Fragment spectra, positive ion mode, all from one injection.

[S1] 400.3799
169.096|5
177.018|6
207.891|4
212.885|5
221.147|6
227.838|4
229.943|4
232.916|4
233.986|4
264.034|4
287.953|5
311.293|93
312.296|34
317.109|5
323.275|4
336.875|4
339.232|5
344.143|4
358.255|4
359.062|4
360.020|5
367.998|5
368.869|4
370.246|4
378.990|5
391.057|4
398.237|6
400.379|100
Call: Tentative composition C24H50NO3+. Estimated probability 0.67. tR 10.8 min.
Fragment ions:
  311.293 = C20H39O2+ (loss of C4H11NO)
  400.379 = C24H50NO3+ precursor

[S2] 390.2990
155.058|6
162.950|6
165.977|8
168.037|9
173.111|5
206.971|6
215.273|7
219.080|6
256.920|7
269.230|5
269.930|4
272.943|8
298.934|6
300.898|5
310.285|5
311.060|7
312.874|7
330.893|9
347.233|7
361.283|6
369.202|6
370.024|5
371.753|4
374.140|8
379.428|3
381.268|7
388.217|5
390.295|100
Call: Tentative composition C22H41NNaO3+. This ion alone may not settle the call. tR 10.5 min.

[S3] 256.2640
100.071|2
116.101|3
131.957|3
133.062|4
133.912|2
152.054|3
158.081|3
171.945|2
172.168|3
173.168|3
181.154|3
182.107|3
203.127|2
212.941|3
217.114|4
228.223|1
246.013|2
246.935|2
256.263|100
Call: Tentative composition C16H34NO+. A better scan would help confirm this. tR 11.3 min.

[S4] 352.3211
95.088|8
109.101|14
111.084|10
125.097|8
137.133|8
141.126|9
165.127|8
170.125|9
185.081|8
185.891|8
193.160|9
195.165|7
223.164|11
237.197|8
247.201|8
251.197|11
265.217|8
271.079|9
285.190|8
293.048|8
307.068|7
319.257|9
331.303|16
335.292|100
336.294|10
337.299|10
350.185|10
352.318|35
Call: Tentative composition C22H42NO2+. Estimated probability 0.54. tR 11.2 min.
Fragment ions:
  109.101 = C8H13+
  125.097 = C8H13O+
  137.133 = C10H17+
  141.126 = C9H17O+
  165.127 = C11H17O+ (loss of C11H25NO)
  193.160 = C13H21O+ (loss of C9H21NO)
  251.197 = C16H27O2+ (loss of C6H15N)
  265.217 = C17H29O2+ (loss of C5H13N)
  335.292 = C22H39O2+ (loss of NH3)
  352.318 = C22H42NO2+ precursor

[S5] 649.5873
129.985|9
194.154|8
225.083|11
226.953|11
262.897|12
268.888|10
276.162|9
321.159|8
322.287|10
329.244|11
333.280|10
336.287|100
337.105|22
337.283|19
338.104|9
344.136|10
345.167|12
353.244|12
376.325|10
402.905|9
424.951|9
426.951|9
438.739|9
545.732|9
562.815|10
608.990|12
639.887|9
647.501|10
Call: Tentative composition C38H78N2NaO4+. This ion alone may not settle the call. Estimated probability 0.65. tR 11.3 min.
Fragment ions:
  194.154 = C12H20NO+

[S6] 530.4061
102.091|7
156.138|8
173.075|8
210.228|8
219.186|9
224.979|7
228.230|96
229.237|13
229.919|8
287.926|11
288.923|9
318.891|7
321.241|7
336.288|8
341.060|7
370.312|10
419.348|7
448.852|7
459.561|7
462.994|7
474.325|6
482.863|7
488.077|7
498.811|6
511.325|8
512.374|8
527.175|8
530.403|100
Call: Tentative composition C29H56NO7+. A better scan would help confirm this. Estimated probability 0.76. tR 11.4 min.
Fragment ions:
  102.091 = C5H12NO+
  156.138 = C9H18NO+
  228.230 = C14H30NO+
  336.288 = C21H38NO2+ (loss of C8H18O5)
  419.348 = C27H47O3+ (loss of C2H9NO4)
  530.403 = C29H56NO7+ precursor

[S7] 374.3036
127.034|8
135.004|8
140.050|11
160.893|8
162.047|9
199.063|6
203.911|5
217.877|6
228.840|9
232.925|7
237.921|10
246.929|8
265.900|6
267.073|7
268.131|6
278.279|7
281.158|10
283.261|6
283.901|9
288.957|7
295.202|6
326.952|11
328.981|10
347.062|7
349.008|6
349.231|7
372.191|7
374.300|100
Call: Tentative composition C22H41NNaO2+. This ion alone may not settle the call. tR 11.1 min.

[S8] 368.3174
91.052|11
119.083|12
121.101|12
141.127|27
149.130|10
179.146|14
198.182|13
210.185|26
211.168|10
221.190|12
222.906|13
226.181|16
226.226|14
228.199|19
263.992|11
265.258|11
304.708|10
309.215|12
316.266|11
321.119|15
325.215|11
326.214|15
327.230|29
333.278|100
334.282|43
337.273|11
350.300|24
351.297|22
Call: Tentative composition C22H42NO3+. Estimated probability 0.81. tR 10.6 min.
Fragment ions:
  91.052 = C7H7+
  121.101 = C9H13+
  141.127 = C9H17O+
  210.185 = C13H24NO+ (loss of C9H18O2)
  211.168 = C13H23O2+ (loss of C9H19NO)
  221.190 = C15H25O+ (loss of C7H17NO2)
  226.181 = C13H24NO2+ (loss of C9H18O)
  316.266 = C21H34NO+ (loss of CH8O2)
  333.278 = C22H37O2+ (loss of H2O + NH3)
  337.273 = C21H37O3+ (loss of CH5N)

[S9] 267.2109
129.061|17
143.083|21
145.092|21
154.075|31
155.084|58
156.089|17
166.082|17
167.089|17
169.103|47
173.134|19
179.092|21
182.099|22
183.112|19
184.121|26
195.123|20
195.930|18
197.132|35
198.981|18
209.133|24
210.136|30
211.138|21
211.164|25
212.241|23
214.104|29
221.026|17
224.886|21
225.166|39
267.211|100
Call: Tentative composition C20H27+. Much of the strong signal is not assigned to this ion. tR 10.4 min.

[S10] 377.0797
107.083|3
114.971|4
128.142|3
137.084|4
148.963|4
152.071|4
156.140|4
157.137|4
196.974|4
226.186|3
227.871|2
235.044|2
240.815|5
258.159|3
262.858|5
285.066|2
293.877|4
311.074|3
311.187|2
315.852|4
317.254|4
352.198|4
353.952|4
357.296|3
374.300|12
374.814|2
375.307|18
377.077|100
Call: Small ions: 156.140 C9H18NO+, 128.142 C8H18N+. No formula scored well. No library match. tR 11.3 min.

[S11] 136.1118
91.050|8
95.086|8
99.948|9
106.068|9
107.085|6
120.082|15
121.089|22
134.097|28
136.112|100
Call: The ion is C9H14N+. tR 11.1 min.

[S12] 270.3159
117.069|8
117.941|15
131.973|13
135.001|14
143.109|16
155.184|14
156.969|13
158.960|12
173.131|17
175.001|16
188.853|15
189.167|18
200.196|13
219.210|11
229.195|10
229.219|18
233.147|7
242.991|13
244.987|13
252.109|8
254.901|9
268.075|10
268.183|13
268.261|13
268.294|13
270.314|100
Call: Tentative composition C18H40N+. Much of the strong signal is not assigned to this ion. tR 10.7 min.

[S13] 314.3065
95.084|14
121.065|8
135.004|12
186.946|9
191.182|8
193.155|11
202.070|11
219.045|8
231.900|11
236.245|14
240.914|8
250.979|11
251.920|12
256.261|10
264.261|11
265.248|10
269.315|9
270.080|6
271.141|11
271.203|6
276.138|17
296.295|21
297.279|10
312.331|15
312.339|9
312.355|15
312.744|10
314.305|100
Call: Tentative composition C19H40NO2+. Much of the strong signal is not assigned to this ion. tR 11.3 min.

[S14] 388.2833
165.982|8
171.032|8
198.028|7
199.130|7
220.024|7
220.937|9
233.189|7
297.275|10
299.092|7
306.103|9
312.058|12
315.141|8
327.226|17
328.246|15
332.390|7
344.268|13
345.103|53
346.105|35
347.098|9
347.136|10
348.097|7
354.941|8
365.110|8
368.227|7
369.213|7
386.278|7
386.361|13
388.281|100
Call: The ion is C22H39NNaO3+. This ion alone may not settle the call. tR 10.1 min.

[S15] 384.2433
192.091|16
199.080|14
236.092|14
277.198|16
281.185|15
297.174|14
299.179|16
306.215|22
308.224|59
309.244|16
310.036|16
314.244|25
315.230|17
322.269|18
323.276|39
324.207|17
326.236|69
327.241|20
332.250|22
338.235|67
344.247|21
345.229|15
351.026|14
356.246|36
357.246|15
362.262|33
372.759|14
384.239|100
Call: Mass differences fit CO to 356.246, CH2O2 to 338.235. No formula scored well. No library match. tR 10.7 min.

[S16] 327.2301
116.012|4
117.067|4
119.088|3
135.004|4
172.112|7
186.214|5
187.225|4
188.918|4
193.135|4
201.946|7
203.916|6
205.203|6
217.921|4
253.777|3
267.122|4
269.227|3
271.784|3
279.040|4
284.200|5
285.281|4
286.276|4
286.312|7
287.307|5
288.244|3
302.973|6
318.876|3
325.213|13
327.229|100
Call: The ion is C20H32NaO2+. This ion alone may not settle the call. tR 10.5 min.

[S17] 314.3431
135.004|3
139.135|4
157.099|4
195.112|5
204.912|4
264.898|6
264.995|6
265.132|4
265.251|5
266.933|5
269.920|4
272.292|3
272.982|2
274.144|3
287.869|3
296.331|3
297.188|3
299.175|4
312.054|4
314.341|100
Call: Tentative composition C20H44NO+. A better scan would help confirm this. tR 10.1 min.

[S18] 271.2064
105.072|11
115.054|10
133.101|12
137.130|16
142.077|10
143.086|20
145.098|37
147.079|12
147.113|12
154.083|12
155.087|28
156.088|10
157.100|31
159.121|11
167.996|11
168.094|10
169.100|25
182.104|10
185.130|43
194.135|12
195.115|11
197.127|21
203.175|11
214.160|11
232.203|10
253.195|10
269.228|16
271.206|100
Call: Tentative composition C19H27O+. Estimated probability 0.54. tR 11.3 min.
Fragment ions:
  115.054 = C9H7+ (loss of C10H20O)
  133.101 = C10H13+ (loss of C9H14O)
  137.130 = C10H17+ (loss of C9H10O)
  143.086 = C11H11+ (loss of C8H16O)
  147.079 = C10H11O+ (loss of C9H16)
  155.087 = C12H11+ (loss of C7H16O)
  157.100 = C12H13+ (loss of C7H14O)
  169.100 = C13H13+ (loss of C6H14O)
  185.130 = C14H17+ (loss of C5H10O)
  253.195 = C19H25+ (loss of H2O)
  271.206 = C19H27O+ precursor

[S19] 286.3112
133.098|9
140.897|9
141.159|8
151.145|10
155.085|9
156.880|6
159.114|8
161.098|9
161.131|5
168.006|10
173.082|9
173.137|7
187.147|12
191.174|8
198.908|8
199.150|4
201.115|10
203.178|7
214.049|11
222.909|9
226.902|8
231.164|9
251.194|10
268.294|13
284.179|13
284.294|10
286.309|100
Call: Tentative composition C18H40NO+. A better scan would help confirm this. tR 10.2 min.

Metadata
Source given for the study: mixed oral bacterial isolates
Acquired on: maXis
Preparation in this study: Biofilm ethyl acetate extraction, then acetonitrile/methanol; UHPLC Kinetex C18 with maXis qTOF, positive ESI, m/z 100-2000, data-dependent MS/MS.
Material: biofilm extract
Dataset: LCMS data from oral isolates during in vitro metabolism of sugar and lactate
